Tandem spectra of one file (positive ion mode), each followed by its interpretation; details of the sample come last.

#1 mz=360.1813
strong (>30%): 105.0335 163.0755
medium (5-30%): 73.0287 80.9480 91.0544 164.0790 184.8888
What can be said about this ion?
Ion C20H26NO5+, likely [M+NH4]+ of C20H22O5; structure open. Likely class: Benzene and substituted derivatives. A better scan would help confirm this. Observed at 313 s.
Chance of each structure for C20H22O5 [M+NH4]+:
  25% Di(propylene glycol) dibenzoate, CC(COCC(C)OC(=O)c1ccccc1)OC(=O)c1ccccc1
  11% 2-(2-benzoyloxypropoxy)propyl benzoate, CC(COC(=O)c1ccccc1)OCC(C)OC(=O)c1ccccc1
  8% 3-(3-benzoyloxypropoxy)propyl benzoate, O=C(OCCCOCCCOC(=O)c1ccccc1)c1ccccc1
  4% 2-(1-benzoyloxypropan-2-yloxy)propyl benzoate, CC(COC(=O)c1ccccc1)OC(C)COC(=O)c1ccccc1
  52% other
Fragment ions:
  73.0287 C3H5O2+
  91.0544 C7H7+
  105.0335 C7H5O+
  163.0755 C10H11O2+

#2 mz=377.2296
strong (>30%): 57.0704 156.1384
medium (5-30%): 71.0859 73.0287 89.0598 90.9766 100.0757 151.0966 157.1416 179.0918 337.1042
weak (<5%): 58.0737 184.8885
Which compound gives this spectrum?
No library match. Tentative formulas, best first: C17H33N2O7+ (score 0.09, explains 77%). Low-mass fragments fit 156.1384 C9H18NO+, 89.0598 C4H9O2+, 73.0287 C3H5O2+, 71.0859 C5H11+, 57.0704 C4H9+. Observed at 312 s.

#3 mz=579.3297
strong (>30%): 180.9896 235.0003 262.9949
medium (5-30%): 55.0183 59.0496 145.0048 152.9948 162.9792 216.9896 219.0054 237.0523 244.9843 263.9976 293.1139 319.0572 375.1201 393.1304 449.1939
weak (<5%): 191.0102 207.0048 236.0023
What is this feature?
Ion C28H52O10P+, likely [M+H]+ of C28H51O10P; structure open. Observed at 307 s.
Chance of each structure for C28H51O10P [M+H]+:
  18% CCCCOC(=O)CC(C(=O)OCCCC)P(=O)(OCCCC)C(CC(=O)OCCCC)C(=O)OCCCC (in silico)
  82% other
Fragment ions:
  55.0183 C3H3O+
  59.0496 C3H7O+
  145.0048 C5H6O3P+
  152.9948 C3H6O5P+
  162.9792 C4H4O5P+
  180.9896 C4H6O6P+
  191.0102 C6H8O5P+
  207.0048 C6H8O6P+
  216.9896 C7H6O6P+
  219.0054 C7H8O6P+
  235.0003 C7H8O7P+
  237.0523 C8H14O6P+
  244.9843 C8H6O7P+
  262.9949 C8H8O8P+
  293.1139 C12H22O6P+
  393.1304 C16H26O9P+
  449.1939 C20H34O9P+

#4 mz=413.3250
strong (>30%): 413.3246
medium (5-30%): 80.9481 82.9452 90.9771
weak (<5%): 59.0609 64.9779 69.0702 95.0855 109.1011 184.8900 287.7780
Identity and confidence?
Best ion formula, uncertain: C22H46NaO5+. This ion alone may not settle the call. Observed at 309 s.

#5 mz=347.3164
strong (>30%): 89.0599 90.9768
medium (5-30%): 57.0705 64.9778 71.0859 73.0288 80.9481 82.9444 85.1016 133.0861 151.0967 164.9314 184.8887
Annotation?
The ion is C20H43O4+. Some main peaks are unassigned, so the spectrum may be mixed. Observed at 311 s.

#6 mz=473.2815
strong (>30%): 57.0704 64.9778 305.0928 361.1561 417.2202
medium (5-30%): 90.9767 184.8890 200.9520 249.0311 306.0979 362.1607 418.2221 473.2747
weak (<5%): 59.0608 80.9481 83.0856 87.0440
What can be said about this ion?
Ion C28H42O4P+, likely [M+H]+ of C28H41O4P; structure open. Observed at 304 s.
Chance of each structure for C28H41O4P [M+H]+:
  48% CC(C)(C)c1cc2c(c(C(C)(C)C)c1)OP(=O)(O)Oc1c-2cc(C(C)(C)C)cc1C(C)(C)C
  52% other
Fragment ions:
  57.0704 C4H9+
  83.0856 C6H11+
  249.0311 C12H10O4P+
  305.0928 C16H18O4P+
  361.1561 C20H26O4P+
  417.2202 C24H34O4P+ (loss of C4H8)

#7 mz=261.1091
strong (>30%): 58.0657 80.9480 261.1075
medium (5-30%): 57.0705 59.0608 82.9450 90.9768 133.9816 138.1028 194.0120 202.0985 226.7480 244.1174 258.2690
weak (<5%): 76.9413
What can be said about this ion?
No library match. No confident formula. Low-mass fragments fit 59.0608 C2H7N2+, 58.0657 C3H8N+, 57.0705 C4H9+. Observed at 313 s.

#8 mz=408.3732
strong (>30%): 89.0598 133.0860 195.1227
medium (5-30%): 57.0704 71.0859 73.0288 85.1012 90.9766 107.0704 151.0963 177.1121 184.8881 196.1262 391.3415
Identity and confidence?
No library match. No confident formula. Low-mass fragments fit 107.0704 C4H11O3+, 89.0598 C4H9O2+, 85.1012 C6H13+, 73.0288 C3H5O2+, 71.0859 C5H11+, 57.0704 C4H9+. Observed at 306 s.

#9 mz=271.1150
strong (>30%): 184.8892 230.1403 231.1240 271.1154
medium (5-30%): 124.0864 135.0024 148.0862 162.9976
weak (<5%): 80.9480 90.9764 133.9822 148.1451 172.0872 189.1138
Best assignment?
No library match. No confident formula. Low-mass fragments fit 148.0862 C8H10N3+, 124.0864 C6H10N3+. Observed at 312 s.

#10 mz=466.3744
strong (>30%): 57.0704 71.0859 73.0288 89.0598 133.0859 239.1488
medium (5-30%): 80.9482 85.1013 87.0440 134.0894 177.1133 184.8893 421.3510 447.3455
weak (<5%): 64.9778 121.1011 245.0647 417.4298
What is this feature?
Ion C24H52NO7+, likely [M+NH4]+ of C24H48O7; structure open. Likely class: Carboxylic acids and derivatives. Observed at 306 s.
Chance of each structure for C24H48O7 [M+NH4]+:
  7% CCCCCCCCCCCCCC(=O)OCCOCCOCCOCCOCCO
  7% CCCCCCCCCCCCCOCCOCCOCCOCCOCCOC=O (in silico)
  4% CCCCCCCCCCCCOCCOCCOCCOCCOCCOC(C)=O
  82% other
Fragment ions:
  57.0704 C4H9+
  71.0859 C5H11+
  73.0288 C3H5O2+
  85.1013 C6H13+
  87.0440 C4H7O2+
  121.1011 C9H13+
  239.1488 C10H23O6+
  421.3510 C23H49O6+ (loss of CH3NO)

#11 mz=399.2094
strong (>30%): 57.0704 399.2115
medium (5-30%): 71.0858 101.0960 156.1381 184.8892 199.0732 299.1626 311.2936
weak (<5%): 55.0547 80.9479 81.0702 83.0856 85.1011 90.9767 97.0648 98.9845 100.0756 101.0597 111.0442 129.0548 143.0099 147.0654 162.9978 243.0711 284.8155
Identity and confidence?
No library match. No confident formula. Low-mass fragments fit 129.0548 C6H9O3+, 111.0442 C6H7O2+, 85.1011 C6H13+, 83.0856 C6H11+, 81.0702 C6H9+, 71.0858 C5H11+, 57.0704 C4H9+, 55.0547 C4H7+. Observed at 313 s.

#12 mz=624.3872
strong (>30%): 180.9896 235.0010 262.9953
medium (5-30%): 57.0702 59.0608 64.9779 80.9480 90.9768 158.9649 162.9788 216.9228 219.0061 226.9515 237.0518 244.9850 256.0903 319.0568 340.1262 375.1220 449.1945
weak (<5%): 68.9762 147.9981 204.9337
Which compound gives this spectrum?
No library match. No confident formula. Low-mass fragments fit 59.0608 C2H7N2+, 57.0702 C4H9+. Observed at 308 s.

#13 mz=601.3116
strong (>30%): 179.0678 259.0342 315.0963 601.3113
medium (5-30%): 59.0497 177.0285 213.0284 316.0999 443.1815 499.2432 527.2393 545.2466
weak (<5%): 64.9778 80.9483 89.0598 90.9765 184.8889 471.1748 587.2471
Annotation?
Ion C28H51NaO10P+, likely [M+Na]+ of C28H51O10P; structure open. A better scan would help confirm this. Observed at 308 s.
Fragment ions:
  59.0497 C3H7O+
  89.0598 C4H9O2+
  177.0285 C4H11NaO4P+
  179.0678 C8H12NaO3+
  213.0284 C7H11NaO4P+
  259.0342 C8H13NaO6P+
  315.0963 C12H21NaO6P+
  443.1815 C19H33NaO8P+
  471.1748 C20H33NaO9P+
  527.2393 C24H41NaO9P+ (loss of C4H10O)
  545.2466 C24H43NaO10P+ (loss of C4H8)
  601.3113 precursor

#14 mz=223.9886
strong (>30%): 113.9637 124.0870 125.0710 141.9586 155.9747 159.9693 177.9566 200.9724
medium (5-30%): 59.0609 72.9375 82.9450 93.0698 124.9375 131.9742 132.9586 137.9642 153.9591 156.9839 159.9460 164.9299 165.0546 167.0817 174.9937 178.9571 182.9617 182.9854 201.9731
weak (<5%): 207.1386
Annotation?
Likely inorganic or metal-containing ion. Observed at 307 s.

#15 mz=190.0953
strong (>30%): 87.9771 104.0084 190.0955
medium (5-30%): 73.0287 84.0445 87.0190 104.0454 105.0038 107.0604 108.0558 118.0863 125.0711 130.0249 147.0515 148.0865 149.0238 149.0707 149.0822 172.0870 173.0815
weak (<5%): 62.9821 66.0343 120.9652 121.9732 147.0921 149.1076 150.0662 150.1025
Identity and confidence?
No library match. No confident formula. Low-mass fragments fit 150.1025 C8H12N3+, 148.0865 C8H10N3+, 125.0711 C6H9N2O+, 118.0863 C5H12NO2+, 107.0604 C6H7N2+, 84.0445 C4H6NO+, 66.0343 C4H4N+. Observed at 307 s.

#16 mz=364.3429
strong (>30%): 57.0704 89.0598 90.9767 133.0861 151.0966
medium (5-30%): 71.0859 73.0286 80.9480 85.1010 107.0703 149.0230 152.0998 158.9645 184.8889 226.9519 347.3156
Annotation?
[M+NH4]+ of C20H42O4; a weak lead is 2-[2-(2-tetradecoxyethoxy)ethoxy]ethanol, CCCCCCCCCCCCCCOCCOCCOCCO or something close to it. Observed at 310 s.
Chance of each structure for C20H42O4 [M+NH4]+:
  57% 2-[2-(2-tetradecoxyethoxy)ethoxy]ethanol, CCCCCCCCCCCCCCOCCOCCOCCO
  43% other
Fragment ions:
  57.0704 C4H9+
  71.0859 C5H11+
  73.0286 C3H5O2+
  85.1010 C6H13+
  107.0703 C4H11O3+
  151.0966 C6H15O4+
  347.3156 C20H43O4+ (loss of NH3)

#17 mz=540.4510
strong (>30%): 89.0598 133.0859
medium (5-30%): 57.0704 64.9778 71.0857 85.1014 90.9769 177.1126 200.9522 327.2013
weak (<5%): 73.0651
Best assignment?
[M+NH4]+ of C28H58O8; a weak lead is CCCCCCCCCCCCCCOCCOCCOCCOCCOCCOCCOCCO or something close to it. Likely class: Organooxygen compounds. Observed at 304 s.
Chance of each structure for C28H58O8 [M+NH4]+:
  62% CCCCCCCCCCCCCCOCCOCCOCCOCCOCCOCCOCCO
  38% other
Fragment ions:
  57.0704 C4H9+
  71.0857 C5H11+
  73.0651 C4H9O+
  85.1014 C6H13+
  327.2013 C14H31O8+

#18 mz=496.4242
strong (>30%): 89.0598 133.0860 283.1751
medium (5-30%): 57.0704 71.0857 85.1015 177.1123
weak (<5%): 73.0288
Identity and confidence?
[M+NH4]+ of C26H54O7; a weak lead is 3,6,9,12,15,18-Hexaoxadotriacontan-1-ol, CCCCCCCCCCCCCCOCCOCCOCCOCCOCCOCCO or something close to it. Observed at 305 s.
Chance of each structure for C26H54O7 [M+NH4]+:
  57% 3,6,9,12,15,18-Hexaoxadotriacontan-1-ol, CCCCCCCCCCCCCCOCCOCCOCCOCCOCCOCCO
  43% other
Fragment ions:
  57.0704 C4H9+
  71.0857 C5H11+
  73.0288 C3H5O2+
  85.1015 C6H13+
  283.1751 C12H27O7+

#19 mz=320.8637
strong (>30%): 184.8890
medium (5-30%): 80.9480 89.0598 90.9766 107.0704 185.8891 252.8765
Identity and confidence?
Likely inorganic or metal-containing ion. Observed at 310 s.

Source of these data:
Instrument: Q Exactive
Method: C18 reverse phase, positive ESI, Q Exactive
Run type: blank
Repository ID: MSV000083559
